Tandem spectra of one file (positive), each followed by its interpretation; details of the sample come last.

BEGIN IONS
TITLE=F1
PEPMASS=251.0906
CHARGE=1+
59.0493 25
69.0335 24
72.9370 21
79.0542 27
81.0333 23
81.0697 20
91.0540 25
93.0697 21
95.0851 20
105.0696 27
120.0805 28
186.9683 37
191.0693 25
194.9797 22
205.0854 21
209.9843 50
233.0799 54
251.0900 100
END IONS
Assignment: Losses from the precursor: H2O to 233.0799, CH2O2 to 205.0854, C2H4O2 to 191.0693. Low-mass fragments fit 120.0805 C8H10N+, 105.0696 C8H9+, 95.0851 C7H11+, 93.0697 C7H9+, 91.0540 C7H7+, 81.0697 C6H9+, 81.0333 C5H5O+, 79.0542 C6H7+, 69.0335 C4H5O+, 59.0493 C3H7O+. Possible markers: 120.0805 (phenylalanine immonium), 91.0540 (benzyl or tropylium). Eluted at 403 s.

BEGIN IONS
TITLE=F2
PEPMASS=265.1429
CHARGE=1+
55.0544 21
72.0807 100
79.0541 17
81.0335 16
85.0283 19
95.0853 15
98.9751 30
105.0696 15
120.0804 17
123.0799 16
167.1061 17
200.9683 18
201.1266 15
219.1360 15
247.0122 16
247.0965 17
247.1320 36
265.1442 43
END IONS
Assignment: Losses from the precursor: H2O to 247.1320, CH2O2 + H2O to 201.1266. Low-mass fragments fit 123.0799 C8H11O+, 120.0804 C8H10N+, 105.0696 C8H9+, 95.0853 C7H11+, 85.0283 C4H5O2+, 81.0335 C5H5O+, 79.0541 C6H7+, 72.0807 C4H10N+, 55.0544 C4H7+. Possible markers: 120.0804 (phenylalanine immonium). Eluted at 404 s.

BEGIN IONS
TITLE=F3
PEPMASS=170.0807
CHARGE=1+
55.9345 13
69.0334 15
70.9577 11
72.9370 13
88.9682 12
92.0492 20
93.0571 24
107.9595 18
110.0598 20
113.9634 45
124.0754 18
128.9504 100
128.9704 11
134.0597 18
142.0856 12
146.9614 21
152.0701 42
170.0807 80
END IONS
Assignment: Ion formula C8H12NO3+; adduct and structure open. Eluted at 405 s.

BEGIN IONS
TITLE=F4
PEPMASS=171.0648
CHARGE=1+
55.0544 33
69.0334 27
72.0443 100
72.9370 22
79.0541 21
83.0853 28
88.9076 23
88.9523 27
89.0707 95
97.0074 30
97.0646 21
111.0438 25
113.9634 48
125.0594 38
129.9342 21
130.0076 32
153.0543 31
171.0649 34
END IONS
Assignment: Tentative composition C8H11O4+. Some main peaks are unassigned, so the spectrum may be mixed. Eluted at 407 s.

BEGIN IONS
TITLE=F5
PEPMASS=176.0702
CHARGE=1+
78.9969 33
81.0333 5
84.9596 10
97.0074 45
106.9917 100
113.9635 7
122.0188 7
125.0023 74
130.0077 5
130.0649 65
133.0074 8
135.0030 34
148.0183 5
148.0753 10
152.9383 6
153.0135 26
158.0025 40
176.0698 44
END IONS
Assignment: Ion C10H10NO2+, likely [M+H]+ of C10H9NO2; structure open. Some main peaks are unassigned, so the spectrum may be mixed. Eluted at 411 s.

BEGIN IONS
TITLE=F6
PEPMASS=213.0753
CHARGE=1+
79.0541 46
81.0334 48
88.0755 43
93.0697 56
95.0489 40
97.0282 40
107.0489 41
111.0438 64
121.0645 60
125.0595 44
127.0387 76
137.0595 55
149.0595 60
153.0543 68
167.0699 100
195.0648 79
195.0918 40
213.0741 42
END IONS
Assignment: Losses from the precursor: H2O to 195.0648, CH2O2 to 167.0699, C2H4O2 to 153.0543, CH2O2 + H2O to 149.0595. Low-mass fragments fit 167.0699 C9H11O3+, 153.0543 C8H9O3+, 137.0595 C8H9O2+, 127.0387 C6H7O3+, 125.0595 C7H9O2+, 121.0645 C8H9O+, 111.0438 C6H7O2+, 107.0489 C7H7O+, 97.0282 C5H5O2+, 95.0489 C6H7O+, 93.0697 C7H9+, 81.0334 C5H5O+, 79.0541 C6H7+. Eluted at 415 s.

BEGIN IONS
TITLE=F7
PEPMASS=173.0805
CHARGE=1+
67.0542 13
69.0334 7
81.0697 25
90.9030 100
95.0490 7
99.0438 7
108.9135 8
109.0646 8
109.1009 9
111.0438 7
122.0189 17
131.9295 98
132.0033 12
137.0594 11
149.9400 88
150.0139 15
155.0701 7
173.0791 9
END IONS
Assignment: Tentative composition C8H13O4+. The call may need more than this one scan. Some main peaks are unassigned, so the spectrum may be mixed. Eluted at 421 s.

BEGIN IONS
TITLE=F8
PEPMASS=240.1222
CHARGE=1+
70.9578 6
72.9370 11
81.0333 17 C5H5O+
84.0442 39 C4H6NO+
90.9475 7
110.0597 7 C6H8NO+
111.0437 7 C6H7O2+
120.0807 7 C8H10N+
128.9631 6
129.0655 15
164.0702 10 C9H10NO2+
170.9749 21
194.1170 17 C11H16NO2+
198.9686 23
212.1273 23 C11H18NO3+
216.9791 23
222.1112 10 C12H16NO3+
240.1214 100 precursor
END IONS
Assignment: Tentative composition C12H18NO4+. Eluted at 423 s.

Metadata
Organism or sample type: Mus musculus
MS platform: Q Exactive
Run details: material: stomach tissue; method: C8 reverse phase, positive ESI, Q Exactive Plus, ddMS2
Project: Mice GIMap Stomach Positive
